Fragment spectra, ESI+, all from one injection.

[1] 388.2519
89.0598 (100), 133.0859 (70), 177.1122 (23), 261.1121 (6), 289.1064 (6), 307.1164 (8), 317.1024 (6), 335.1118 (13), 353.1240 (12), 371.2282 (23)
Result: Likely Octaethylene glycol, OCCOCCOCCOCCOCCOCCOCCOCCO (C16H34O9, [M+NH4]+). Class: Organooxygen compounds. Estimated probability 0.85. Retention 3.4 min.
Annotated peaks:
- 89.0598 = C4H9O2+ from *CCOCCO
- 133.0859 = C6H13O3+ from *CCOCCOCCO
- 177.1122 = C8H17O4+ from *CCOCCOCCOCCO
- 371.2282 = C16H35O9+ (NH3 lost)
Chance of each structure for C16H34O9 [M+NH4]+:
- Octaethylene glycol, OCCOCCOCCOCCOCCOCCOCCOCCO: 0.85
- none of these: 0.15

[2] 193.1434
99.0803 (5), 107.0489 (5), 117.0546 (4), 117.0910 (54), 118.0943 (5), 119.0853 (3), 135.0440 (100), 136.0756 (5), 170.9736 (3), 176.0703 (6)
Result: C9H21O4+; most likely C9H20O4 as [M+H]+. No structure assigned. Some main peaks are unassigned, so the spectrum may be mixed. Retention 3.4 min.

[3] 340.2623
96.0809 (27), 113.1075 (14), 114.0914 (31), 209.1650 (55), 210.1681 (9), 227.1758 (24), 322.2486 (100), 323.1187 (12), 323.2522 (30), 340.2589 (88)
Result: Best ion formula, uncertain: C18H34N3O3+. Estimated probability 0.73. Retention 3.4 min.
Annotated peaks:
- 96.0809 = C6H10N+
- 113.1075 = C6H13N2+
- 114.0914 = C6H12NO+
- 209.1650 = C12H21N2O+
- 227.1758 = C12H23N2O2+
- 322.2486 = C18H32N3O2+ (H2O lost)
- 340.2589 = C18H34N3O3+ (precursor)

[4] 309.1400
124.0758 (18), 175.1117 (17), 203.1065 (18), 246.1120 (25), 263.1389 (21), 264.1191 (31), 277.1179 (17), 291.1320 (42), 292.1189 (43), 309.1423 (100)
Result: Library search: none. Formula: undetermined. Losses from the precursor: CH3NO to 264.1191. Retention 3.4 min.

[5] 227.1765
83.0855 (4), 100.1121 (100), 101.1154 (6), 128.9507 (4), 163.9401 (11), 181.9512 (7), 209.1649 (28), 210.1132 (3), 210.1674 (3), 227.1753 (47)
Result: C12H23N2O2+; most likely C12H22N2O2 as [M+H]+. No structure assigned. Estimated probability 0.82. Retention 3.4 min.
Annotated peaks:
- 83.0855 = C6H11+
- 100.1121 = C6H14N+
- 209.1649 = C12H21N2O+ (H2O lost)
- 227.1753 = C12H23N2O2+ (precursor)
Chance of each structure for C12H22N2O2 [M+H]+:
- 1,8-diazacyclotetradecane-2,7-dione, O=C1CCCCC(=O)NCCCCCCN1: 0.26
- none of these: 0.74

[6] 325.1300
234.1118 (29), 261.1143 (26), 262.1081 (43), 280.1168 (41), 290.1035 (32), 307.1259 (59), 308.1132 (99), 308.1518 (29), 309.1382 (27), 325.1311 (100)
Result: Reads as calcium adduct ion (CaC13H26O5Na+). Estimated probability 0.71. Retention 3.4 min.

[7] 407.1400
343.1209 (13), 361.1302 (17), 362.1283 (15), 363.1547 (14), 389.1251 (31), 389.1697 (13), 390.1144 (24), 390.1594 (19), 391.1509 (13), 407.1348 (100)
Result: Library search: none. Formula: undetermined. Losses from the precursor: NH3 to 390.1144. Retention 3.4 min.

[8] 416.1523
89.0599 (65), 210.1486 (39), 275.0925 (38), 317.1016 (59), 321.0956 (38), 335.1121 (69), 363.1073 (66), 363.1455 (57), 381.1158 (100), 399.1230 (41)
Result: Best ion formula, uncertain: C18H26NO10+. This scan alone may not settle the call. Estimated probability 0.73. Retention 3.4 min.
Annotated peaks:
- 89.0599 = C4H9O2+
- 210.1486 = C12H20NO2+
- 275.0925 = C15H15O5+
- 317.1016 = C17H17O6+ (CH9NO4 lost)
- 321.0956 = C16H17O7+ (C2H9NO3 lost)
- 335.1121 = C17H19O7+ (CH7NO3 lost)
- 363.1073 = C18H19O8+ (2 H2O + NH3 lost)
- 381.1158 = C18H21O9+ (H2O + NH3 lost)

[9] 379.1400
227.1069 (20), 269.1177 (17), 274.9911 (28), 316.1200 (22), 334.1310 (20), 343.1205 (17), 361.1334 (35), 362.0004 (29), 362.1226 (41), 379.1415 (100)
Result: Best ion formula, uncertain: C19H23O8+. This scan alone may not settle the call. Estimated probability 0.85. Retention 3.4 min.
Annotated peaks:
- 227.1069 = C15H15O2+
- 269.1177 = C17H17O3+
- 379.1415 = C19H23O8+ (precursor)

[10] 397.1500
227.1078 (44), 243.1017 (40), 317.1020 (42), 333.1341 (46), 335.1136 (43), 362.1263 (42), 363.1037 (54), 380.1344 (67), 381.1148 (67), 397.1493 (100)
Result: Reads as calcium adduct ion (CaC16H30O7Na+). Estimated probability 0.69. Retention 3.4 min.

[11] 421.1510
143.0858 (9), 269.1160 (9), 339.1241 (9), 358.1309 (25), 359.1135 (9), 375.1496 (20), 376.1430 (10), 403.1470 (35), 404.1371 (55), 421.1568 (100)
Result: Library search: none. Formula: undetermined. By mass alone: 143.0858 C11H11+. Retention 3.4 min.

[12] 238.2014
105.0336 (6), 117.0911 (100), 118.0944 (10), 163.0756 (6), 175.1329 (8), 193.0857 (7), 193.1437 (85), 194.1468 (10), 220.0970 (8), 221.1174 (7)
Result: Best ion formula, uncertain: C11H28NO4+. Class: Organooxygen compounds. Estimated probability 0.67. Retention 3.4 min.
Annotated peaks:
- 117.0911 = C6H13O2+
- 175.1329 = C9H19O3+ (C2H9NO lost)
- 193.1437 = C9H21O4+ (C2H7N lost)
Chance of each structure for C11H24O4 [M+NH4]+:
- 1-[1-(1-ethoxypropan-2-yloxy)propan-2-yloxy]propan-2-ol, CCOCC(C)OCC(C)OCC(C)O: 0.12
- 3-[3-(3-ethoxypropoxy)propoxy]propan-1-ol, CCOCCCOCCCOCCCO: 0.05
- none of these: 0.83

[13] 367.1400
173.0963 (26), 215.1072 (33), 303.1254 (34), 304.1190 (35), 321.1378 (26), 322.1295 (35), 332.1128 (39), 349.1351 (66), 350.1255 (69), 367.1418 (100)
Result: Likely metal adduct ion. Estimated probability 0.52. Retention 3.5 min.

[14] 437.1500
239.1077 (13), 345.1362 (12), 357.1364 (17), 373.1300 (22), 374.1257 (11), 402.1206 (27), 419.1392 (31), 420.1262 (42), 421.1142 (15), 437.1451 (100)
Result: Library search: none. Formula: undetermined. Losses from the precursor: NH3 to 420.1262, H2O to 419.1392. Retention 3.5 min.

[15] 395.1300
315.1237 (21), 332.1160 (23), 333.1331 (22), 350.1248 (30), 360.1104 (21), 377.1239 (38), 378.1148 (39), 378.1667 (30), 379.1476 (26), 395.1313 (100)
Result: Likely metal adduct ion. Estimated probability 0.71. Retention 3.5 min.

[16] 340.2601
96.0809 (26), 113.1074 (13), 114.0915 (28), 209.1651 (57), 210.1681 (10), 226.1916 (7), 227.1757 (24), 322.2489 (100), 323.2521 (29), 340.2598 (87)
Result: Likely O=C1CCCCCNC(=O)CCCCCNC(=O)CCCCCN1 (C18H33N3O3, [M+H]+). Class: Lactams. Estimated probability 0.74. Retention 3.5 min.
Annotated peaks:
- 96.0809 = C6H10N+
- 113.1074 = C6H13N2+
- 114.0915 = C6H12NO+
- 209.1651 = C12H21N2O+
- 226.1916 = C12H24N3O+
- 227.1757 = C12H23N2O2+
- 322.2489 = C18H32N3O2+ (H2O lost)
- 340.2598 = C18H34N3O3+ (precursor)
Chance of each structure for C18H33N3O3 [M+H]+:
- O=C1CCCCCNC(=O)CCCCCNC(=O)CCCCCN1: 0.74
- none of these: 0.26

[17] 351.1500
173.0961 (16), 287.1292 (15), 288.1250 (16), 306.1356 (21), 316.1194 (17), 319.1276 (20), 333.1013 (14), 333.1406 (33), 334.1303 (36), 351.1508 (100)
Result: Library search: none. Formula: undetermined. Losses from the precursor: H2O to 333.1406. Retention 3.5 min.

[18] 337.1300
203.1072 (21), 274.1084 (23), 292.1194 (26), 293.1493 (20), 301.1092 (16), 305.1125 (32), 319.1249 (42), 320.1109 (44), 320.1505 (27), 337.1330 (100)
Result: Likely metal adduct ion. Estimated probability 0.55. Retention 3.5 min.

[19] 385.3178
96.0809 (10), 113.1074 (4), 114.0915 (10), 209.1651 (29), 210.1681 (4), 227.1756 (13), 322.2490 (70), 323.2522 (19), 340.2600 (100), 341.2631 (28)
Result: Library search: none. Ranked ion formulas (unconfirmed): C20H41N4O3+, score 0.16. Losses from the precursor: C2H7N to 340.2600. By mass alone: 96.0809 C6H10N+. Retention 3.5 min.

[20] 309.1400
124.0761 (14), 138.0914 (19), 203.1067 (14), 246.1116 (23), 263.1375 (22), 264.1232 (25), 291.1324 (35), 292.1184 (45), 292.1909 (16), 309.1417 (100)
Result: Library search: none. Formula: undetermined. Retention 3.5 min.

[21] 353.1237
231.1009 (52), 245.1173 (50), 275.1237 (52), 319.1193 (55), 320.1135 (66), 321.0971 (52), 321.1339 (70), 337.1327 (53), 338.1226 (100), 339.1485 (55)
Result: Best ion formula, uncertain: C17H21O8+. Estimated probability 0.82. Retention 3.5 min.
Annotated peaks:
- 231.1009 = C14H15O3+
- 245.1173 = C15H17O3+
- 321.0971 = C16H17O7+ (CH4O lost)

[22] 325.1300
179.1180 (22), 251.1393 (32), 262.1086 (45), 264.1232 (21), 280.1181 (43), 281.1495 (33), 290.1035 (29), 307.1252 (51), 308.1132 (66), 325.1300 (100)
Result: Reads as calcium adduct ion (CaC13H26O5Na+). Estimated probability 0.71. Retention 3.5 min.

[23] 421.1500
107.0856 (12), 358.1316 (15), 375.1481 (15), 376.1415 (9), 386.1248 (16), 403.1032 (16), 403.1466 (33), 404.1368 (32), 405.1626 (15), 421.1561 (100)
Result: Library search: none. Formula: undetermined. By mass alone: 107.0856 C8H11+. Retention 3.5 min.

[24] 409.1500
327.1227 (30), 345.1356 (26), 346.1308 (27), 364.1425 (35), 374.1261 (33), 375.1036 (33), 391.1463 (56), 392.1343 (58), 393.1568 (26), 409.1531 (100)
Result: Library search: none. Formula: undetermined. Losses from the precursor: CH2O2 + H2O to 345.1356. Retention 3.5 min.

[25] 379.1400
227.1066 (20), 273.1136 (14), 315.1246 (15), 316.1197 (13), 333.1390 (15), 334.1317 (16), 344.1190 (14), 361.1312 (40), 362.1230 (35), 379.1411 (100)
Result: Best ion formula, uncertain: C19H23O8+. This scan alone may not settle the call. Retention 3.5 min.

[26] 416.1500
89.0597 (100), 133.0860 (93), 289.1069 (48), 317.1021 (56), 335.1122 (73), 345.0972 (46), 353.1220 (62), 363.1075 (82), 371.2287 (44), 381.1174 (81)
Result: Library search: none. Formula: undetermined. By mass alone: 89.0597 C4H9O2+. Commonly read as 89.0597 (polyethylene glycol unit), though other structures fit. Retention 3.5 min.

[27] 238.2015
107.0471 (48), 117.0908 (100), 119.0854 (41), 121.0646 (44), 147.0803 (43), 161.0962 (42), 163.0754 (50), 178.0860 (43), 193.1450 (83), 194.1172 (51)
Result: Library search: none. Formula: undetermined. Losses from the precursor: C2H7N to 193.1450. Retention 3.6 min.

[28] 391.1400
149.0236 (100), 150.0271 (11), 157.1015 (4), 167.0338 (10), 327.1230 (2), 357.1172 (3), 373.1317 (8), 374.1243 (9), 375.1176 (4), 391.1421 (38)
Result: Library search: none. Ranked ion formulas (unconfirmed): C19H24N2O5P+, score 0.15. Retention 3.6 min.

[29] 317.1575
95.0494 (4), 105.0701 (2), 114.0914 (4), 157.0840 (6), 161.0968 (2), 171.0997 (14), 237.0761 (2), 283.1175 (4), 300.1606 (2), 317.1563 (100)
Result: Best ion formula, uncertain: C13H26NaO7+. This scan alone may not settle the call. Estimated probability 0.66. Retention 3.6 min.
Annotated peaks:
- 95.0494 = C6H7O+
- 105.0701 = C8H9+
- 157.0840 = C6H14NaO3+
- 161.0968 = C11H13O+
- 171.0997 = C7H16NaO3+
- 317.1563 = C13H26NaO7+ (precursor)

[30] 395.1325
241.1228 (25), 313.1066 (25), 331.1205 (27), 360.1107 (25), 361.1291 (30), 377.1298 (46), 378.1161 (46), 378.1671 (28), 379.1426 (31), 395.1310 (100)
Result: Likely metal adduct ion. Estimated probability 0.71. Retention 3.6 min.

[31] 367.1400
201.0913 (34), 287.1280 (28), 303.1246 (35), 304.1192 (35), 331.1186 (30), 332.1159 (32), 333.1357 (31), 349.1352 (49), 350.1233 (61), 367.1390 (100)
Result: Likely metal adduct ion. Estimated probability 0.52. Retention 3.6 min.

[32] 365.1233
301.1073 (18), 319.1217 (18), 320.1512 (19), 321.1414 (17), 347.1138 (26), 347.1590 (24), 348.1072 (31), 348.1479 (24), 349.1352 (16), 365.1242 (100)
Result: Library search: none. Formula: undetermined. Losses from the precursor: H2O to 347.1138, CH2O2 + H2O to 301.1073. Retention 3.6 min.

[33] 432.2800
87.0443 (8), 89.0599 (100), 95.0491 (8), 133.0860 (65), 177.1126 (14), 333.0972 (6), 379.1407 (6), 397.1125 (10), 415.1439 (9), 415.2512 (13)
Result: Likely Nonaethylene glycol, OCCOCCOCCOCCOCCOCCOCCOCCOCCO or a close isomer (C18H38O10, [M+NH4]+). Class: Organooxygen compounds. Estimated probability 0.81. Retention 3.6 min.
Annotated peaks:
- 87.0443 = C4H7O2+
- 89.0599 = C4H9O2+
- 95.0491 = C6H7O+
- 133.0860 = C6H13O3+
- 177.1126 = C8H17O4+
- 415.2512 = C18H39O10+ (NH3 lost)
Chance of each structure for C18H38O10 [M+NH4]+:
- Nonaethylene glycol, OCCOCCOCCOCCOCCOCCOCCOCCOCCO: 0.45
- none of these: 0.55

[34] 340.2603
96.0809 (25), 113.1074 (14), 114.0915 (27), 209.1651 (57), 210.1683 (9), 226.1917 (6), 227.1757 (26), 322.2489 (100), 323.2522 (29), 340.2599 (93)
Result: Likely O=C1CCCCCNC(=O)CCCCCNC(=O)CCCCCN1 (C18H33N3O3, [M+H]+). Class: Lactams. Estimated probability 0.74. Retention 3.6 min.
Annotated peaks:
- 96.0809 = C6H10N+
- 113.1074 = C6H13N2+
- 114.0915 = C6H12NO+
- 209.1651 = C12H21N2O+
- 226.1917 = C12H24N3O+
- 227.1757 = C12H23N2O2+
- 322.2489 = C18H32N3O2+ (H2O lost)
- 340.2599 = C18H34N3O3+ (precursor)
Chance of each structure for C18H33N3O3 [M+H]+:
- O=C1CCCCCNC(=O)CCCCCNC(=O)CCCCCN1: 0.74
- none of these: 0.26

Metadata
Source given for the study: environmental samples
MS platform: Q Exactive
Preparation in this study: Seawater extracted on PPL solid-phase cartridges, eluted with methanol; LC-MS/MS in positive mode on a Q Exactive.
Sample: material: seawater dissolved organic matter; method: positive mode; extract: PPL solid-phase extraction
Title: Marine DOM Hawaii K-Bay Survey
MassIVE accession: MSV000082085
